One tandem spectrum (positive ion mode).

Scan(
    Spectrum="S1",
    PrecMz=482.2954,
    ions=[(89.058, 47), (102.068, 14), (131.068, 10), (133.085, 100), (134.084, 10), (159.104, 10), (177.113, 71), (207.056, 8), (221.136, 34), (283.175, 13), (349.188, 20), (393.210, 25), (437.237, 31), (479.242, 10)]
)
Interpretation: Losses from the precursor: C2H7N to 437.237. Ion formula probably C22H44NO10+. The call may need more than this one scan. Retention time: 186 s.

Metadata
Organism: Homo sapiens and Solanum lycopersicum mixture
MS platform: maXis
Preparation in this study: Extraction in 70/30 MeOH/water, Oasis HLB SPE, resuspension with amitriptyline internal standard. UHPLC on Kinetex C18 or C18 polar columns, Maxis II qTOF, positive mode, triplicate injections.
This injection: serum percent: 20; material: mixture of human serum (NIST SRM 1950), human fecal extracts and tomato seedling extract; extract: 70/30 methanol/water, SPE Oasis HLB
Dataset: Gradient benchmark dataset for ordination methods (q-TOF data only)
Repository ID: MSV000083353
